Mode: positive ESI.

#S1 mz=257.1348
84.960 8
89.060 7 C4H9O2+
95.049 7 C6H7O+
99.044 9 C5H7O2+
102.091 6
109.065 6 C7H9O+
135.080 5 C9H11O+
161.096 4 C11H13O+
177.092 7
179.107 5 C11H15O2+
183.099 24 C8H16NaO3+
204.933 5
223.097 10
232.928 13
239.126 7 C11H20NaO4+
241.108 11
250.940 5
257.136 100 C11H22NaO5+ (precursor)
Assignment: Ion C11H22NaO5+, likely [M+Na]+ of C11H22O5; structure open. A better scan would help confirm this. Retention 95 s.

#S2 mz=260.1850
81.070 25 C6H9+
95.049 80 C6H7O+
95.086 39 C7H11+
97.065 50 C6H9O+
99.044 78 C5H7O2+
101.060 40 C5H9O2+
109.065 46 C7H9O+
123.080 100 C8H11O+
137.060 58 C8H9O2+
137.097 41 C9H13O+
139.076 70 C8H11O2+
151.075 33
155.107 24 C9H15O2+
167.071 54
207.101 73
215.060 38
225.113 56
237.908 67
Assignment: Ion C13H26NO4+, likely [M+NH4]+ of C13H22O4; structure open. A better scan would help confirm this. Retention 95 s.

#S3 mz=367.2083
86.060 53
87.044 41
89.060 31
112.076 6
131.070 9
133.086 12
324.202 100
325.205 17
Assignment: Neutral losses: HNCO to 324.202. Small ions: 89.060 C4H9O2+, 87.044 C4H7O2+, 86.060 C4H8NO+. Retention 96 s.

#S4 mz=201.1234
71.049 9 C4H7O+
81.070 10 C6H9+
93.070 7 C7H9+
95.086 46 C7H11+
97.065 11 C6H9O+
97.101 19 C7H13+
99.044 33 C5H7O2+
99.081 7 C6H11O+
123.081 28 C8H11O+
127.076 8 C7H11O2+
128.951 12
137.096 11
140.107 100 C8H14NO+
141.111 9
155.107 11
158.118 29 C8H16NO2+
165.091 17
183.101 23
Assignment: Composition C9H17N2O3+; not identified further. A better scan would help confirm this. Retention 100 s.

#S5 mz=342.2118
87.044 20 C4H7O2+
89.060 32 C4H9O2+
103.039 42 C4H7O3+
105.034 64 C7H5O+
131.070 11 C6H11O3+
133.086 16 C6H13O3+
147.065 7 C6H11O4+
163.076 100 C10H11O2+
175.097 8 C8H15O4+
177.112 11 C8H17O4+
181.050 67 C9H9O4+
191.091 6
251.148 8 C11H23O6+
279.144 5 C12H23O7+
297.154 42 C12H25O8+
Assignment: Ion C14H32NO8+, likely [M+NH4]+ of C14H28O8; structure open. Retention 94 s.
Ranked candidates for C14H28O8 [M+NH4]+: CCOC(=O)COCCOCCOCCOCCOCCO (0.12) | none of these (0.88)

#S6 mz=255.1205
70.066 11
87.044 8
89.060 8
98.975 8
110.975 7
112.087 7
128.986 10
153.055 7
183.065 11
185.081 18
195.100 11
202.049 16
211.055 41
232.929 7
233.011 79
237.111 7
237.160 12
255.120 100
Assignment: Neutral losses: C2H4O2 to 195.100. Small ions: 89.060 C4H9O2+, 87.044 C4H7O2+, 70.066 C4H8N+. Retention 98 s.

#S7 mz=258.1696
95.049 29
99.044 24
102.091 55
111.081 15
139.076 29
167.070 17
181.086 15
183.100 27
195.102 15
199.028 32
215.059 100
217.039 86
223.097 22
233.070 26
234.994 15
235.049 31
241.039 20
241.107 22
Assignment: Best ion formula, uncertain: C13H24NO4+. A better scan would help confirm this. Retention 98 s.

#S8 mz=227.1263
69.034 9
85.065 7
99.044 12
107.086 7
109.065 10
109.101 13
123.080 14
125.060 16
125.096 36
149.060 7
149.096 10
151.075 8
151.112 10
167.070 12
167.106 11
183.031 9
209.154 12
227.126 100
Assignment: Neutral losses: C2H4O2 to 167.106. Candidate ion formulas, none certain: C12H19O4+ (score 0.81, explains 90%). Under C12H19O4+: peaks explained: 167.106 C10H15O2+, 167.070 C9H11O3+, 151.112 C10H15O+, 151.075 C9H11O2+, 149.096 C10H13O+, 149.060 C9H9O2+, 125.096 C8H13O+, 125.060 C7H9O2+, 123.080 C8H11O+, 109.101 C8H13+, 109.065 C7H9O+, 107.086 C8H11+, 99.044 C5H7O2+, 85.065 C5H9O+, 69.034 C4H5O+. Retention 95 s.

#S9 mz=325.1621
73.029 1 C3H5O2+
86.060 5
87.044 5 C4H7O2+
89.060 2 C4H9O2+
106.065 1
131.070 1 C6H11O3+
197.081 2 C10H13O4+
257.070 1
265.036 3
265.105 4 C12H18NaO5+
265.140 5 C13H22NaO4+
266.145 1
267.119 1 C12H20NaO5+
289.142 1
307.116 1
307.151 10 C15H24NaO5+
308.154 1
325.162 100 C15H26NaO6+ (precursor)
Assignment: Ion C15H26NaO6+, likely [M+Na]+ of C15H26O6; structure open. Retention 98 s.

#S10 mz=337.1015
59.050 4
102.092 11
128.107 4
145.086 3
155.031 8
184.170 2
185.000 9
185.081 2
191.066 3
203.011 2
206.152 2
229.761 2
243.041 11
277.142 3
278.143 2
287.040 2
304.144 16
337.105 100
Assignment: Best ion formula, uncertain: C13H23KNaO6+. Another ion of the same compound would help confirm this. Retention 100 s.

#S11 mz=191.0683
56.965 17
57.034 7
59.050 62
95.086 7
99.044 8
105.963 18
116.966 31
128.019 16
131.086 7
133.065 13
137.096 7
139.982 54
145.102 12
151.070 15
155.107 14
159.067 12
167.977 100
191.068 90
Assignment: Best ion formula, uncertain: C9H12NaO3+. Another ion of the same compound would help confirm this. Much of the strong signal is not assigned to this ion. Retention 96 s.

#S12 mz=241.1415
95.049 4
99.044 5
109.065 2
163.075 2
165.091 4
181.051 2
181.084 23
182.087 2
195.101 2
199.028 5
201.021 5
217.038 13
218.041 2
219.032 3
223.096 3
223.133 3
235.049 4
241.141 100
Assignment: No confident match or formula. Retention 100 s.

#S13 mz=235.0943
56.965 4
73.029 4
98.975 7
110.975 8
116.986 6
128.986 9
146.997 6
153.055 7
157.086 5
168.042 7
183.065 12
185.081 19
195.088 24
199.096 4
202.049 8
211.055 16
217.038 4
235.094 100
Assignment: Best ion formula, uncertain: C11H16NaO4+. Retention 97 s.

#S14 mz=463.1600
85.029 62 C4H5O2+
97.029 24 C5H5O2+
99.044 17 C5H7O2+
103.039 77 C4H7O3+
109.028 18 C6H5O2+
127.039 100 C6H7O3+
145.050 71 C6H9O4+
163.060 29 C6H11O5+
169.049 7 C8H9O4+
187.060 8 C8H11O5+
205.048 39 C9H10NaO4+
207.065 21 C11H11O4+
231.065 20 C13H11O4+
247.081 10
249.076 18 C13H13O5+
267.085 5
271.081 7
463.158 30 C21H28NaO10+ (precursor)
Assignment: Ion C21H28NaO10+, likely [M+Na]+ of C21H28O10; structure open. A better scan would help confirm this. Retention 98 s.
Ranked candidates for C21H28O10 [M+Na]+: COc1cc(C(O)C(CO)Oc2c(OC)cc(C(O)C(O)CO)cc2OC)ccc1O (0.28) | none of these (0.72)

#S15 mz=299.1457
87.044 9 C4H7O2+
89.060 27 C4H9O2+
99.044 2 C5H7O2+
133.086 15 C6H13O3+
175.097 2 C8H15O4+
177.113 4 C8H17O4+
179.104 3 C9H16NaO2+
197.048 2
209.045 2
215.059 10
233.070 4
241.105 2 C10H18NaO5+
251.125 6 C12H20NaO4+
257.011 5
281.135 17 C13H22NaO5+
282.139 2
283.175 15
299.146 100 C13H24NaO6+ (precursor)
Assignment: Ion C13H24NaO6+, likely [M+Na]+ of C13H24O6; structure open. Retention 97 s.

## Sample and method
Species: Homo sapiens
Mass spectrometer: Q Exactive
Material: oral cavity swab
Method: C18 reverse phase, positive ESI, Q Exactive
Time: day 2
Extract: ethanol-water (9:1)
Keywords: SEED, untargeted metabolomics, fecal
MassIVE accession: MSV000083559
